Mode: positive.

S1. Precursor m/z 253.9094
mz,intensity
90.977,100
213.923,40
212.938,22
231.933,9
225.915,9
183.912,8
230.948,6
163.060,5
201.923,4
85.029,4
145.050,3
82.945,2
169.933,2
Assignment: Likely inorganic or metal-containing ion. RT 2.8 min.

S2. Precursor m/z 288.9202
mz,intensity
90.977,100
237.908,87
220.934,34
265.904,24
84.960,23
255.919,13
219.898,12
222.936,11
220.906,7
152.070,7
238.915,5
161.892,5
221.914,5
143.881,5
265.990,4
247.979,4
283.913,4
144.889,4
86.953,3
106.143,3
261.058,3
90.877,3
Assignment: Likely inorganic or metal-containing ion. RT 2.7 min.

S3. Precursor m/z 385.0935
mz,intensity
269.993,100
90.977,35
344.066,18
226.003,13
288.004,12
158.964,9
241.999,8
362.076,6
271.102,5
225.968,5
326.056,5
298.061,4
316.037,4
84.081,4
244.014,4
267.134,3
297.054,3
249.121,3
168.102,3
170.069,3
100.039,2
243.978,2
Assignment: Likely iron adduct ion: FeC16H25O7+. RT 3.0 min.

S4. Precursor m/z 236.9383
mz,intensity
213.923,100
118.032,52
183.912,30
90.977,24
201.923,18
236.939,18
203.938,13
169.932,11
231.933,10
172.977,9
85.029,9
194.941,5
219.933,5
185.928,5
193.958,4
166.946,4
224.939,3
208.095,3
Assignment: Likely inorganic or metal-containing ion. RT 2.9 min.

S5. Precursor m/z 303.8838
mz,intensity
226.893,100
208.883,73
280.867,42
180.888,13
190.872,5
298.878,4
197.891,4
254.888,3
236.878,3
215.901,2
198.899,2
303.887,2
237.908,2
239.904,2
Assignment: Likely inorganic or metal-containing ion. RT 2.8 min.

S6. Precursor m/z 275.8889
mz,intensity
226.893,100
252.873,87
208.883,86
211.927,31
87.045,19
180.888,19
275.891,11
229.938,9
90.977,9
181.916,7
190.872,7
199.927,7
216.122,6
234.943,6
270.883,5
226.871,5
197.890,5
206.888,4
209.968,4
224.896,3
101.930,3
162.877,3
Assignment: Likely inorganic or metal-containing ion. RT 2.8 min.

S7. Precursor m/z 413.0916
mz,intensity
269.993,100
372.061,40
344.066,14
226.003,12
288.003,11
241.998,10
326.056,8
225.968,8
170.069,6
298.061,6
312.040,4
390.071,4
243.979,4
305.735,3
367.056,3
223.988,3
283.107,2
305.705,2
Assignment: Likely iron adduct ion: FeC14H29O8S+. RT 2.8 min.

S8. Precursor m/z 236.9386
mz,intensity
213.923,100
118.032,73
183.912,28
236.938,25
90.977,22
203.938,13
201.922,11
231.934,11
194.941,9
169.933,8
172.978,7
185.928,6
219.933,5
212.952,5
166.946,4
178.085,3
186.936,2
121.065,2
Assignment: Likely inorganic or metal-containing ion. RT 2.7 min.

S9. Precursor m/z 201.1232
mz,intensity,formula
201.123,100,C9H17N2O3+ (precursor)
100.040,96,C4H6NO2+
84.081,47,C5H10N+
165.102,26,C9H13N2O+
128.951,23,
112.040,23,C5H6NO2+
154.086,22,C8H12NO2+
129.953,18,
137.107,16,C8H13N2+
138.091,15,C8H12NO+
147.963,13,
146.961,12,
84.045,12,C4H6NO+
140.071,10,C7H10NO2+
135.945,10,
168.102,9,
159.963,9,
122.097,8,C8H12N+
153.956,7,
102.092,6,C5H12NO+
158.961,6,
88.969,6,
Assignment: [M+H]+ of C9H16N2O3; best candidate, uncertain: 1-[5-(hydroxyamino)pentyl]pyrrolidine-2,5-dione, O=C1CCC(=O)N1CCCCCNO. RT 3.0 min.
Chance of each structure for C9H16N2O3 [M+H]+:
  1-[5-(hydroxyamino)pentyl]pyrrolidine-2,5-dione, O=C1CCC(=O)N1CCCCCNO, p=51%
  something else, p=49%

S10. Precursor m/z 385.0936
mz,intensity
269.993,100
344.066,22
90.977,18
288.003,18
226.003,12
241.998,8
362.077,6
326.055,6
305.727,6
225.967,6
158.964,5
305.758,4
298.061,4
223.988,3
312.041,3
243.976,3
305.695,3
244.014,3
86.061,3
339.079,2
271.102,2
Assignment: Likely iron adduct ion: FeC16H25O7+. RT 2.8 min.

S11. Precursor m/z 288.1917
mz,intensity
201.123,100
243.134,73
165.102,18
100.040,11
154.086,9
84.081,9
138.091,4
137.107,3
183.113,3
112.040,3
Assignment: Precursor loses C2H7N to 243.134. Tentative formulas, best first: C13H26N3O4+ (score 0.78, explains 90%). Top candidate: [M+H]+ of C13H25N3O4. Assuming C13H26N3O4+: peaks explained: 243.134 C11H19N2O4+, 201.123 C9H17N2O3+, 154.086 C8H12NO2+, 100.040 C4H6NO2+, 84.081 C5H10N+. RT 3.0 min.

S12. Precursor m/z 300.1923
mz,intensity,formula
84.081,100,C5H10N+
300.191,99,C14H26N3O4+ (precursor)
201.160,38,C10H21N2O2+
102.092,28,C5H12NO+
100.076,26,C5H10NO+
253.881,12,
101.108,10,C5H13N2+
89.060,10,
197.891,9,
133.086,6,
154.087,6,C8H12NO2+
282.182,6,C14H24N3O3+
182.080,5,
192.946,5,
235.912,5,
283.172,5,
210.955,4,
215.901,4,
276.897,3,
173.166,3,
215.961,3,
87.993,3,
Assignment: Tentative composition C14H26N3O4+. RT 2.7 min.

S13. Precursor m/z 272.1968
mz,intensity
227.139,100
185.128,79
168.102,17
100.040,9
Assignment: Precursor loses C2H7N to 227.139. Tentative formulas, best first: C13H26N3O3+ (score 0.86, explains 96%). Top candidate: [M+H]+ of C13H25N3O3. Assuming C13H26N3O3+: main product ions: 227.139 C11H19N2O3+, 185.128 C9H17N2O2+, 168.102 C9H14NO2+, 100.040 C4H6NO2+. RT 2.9 min.

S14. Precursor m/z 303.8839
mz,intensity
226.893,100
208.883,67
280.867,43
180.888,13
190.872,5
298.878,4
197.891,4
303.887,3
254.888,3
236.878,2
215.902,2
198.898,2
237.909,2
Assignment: Likely inorganic or metal-containing ion. RT 2.9 min.

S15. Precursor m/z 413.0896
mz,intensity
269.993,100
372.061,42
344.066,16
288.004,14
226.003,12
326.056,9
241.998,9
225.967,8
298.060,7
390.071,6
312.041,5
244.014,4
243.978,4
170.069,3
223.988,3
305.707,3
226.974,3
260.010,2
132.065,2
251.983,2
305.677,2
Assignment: Likely iron adduct ion: FeC17H25O8+. RT 2.9 min.

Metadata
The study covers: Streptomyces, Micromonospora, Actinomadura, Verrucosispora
Mass spectrometer: Q Exactive
Strain: PTE-076
Medium: medium A1
Time: 7 days
Method: Q Exactive, C18, positive mode
Extract: ethyl acetate
Material: bacterial culture crude extract
Data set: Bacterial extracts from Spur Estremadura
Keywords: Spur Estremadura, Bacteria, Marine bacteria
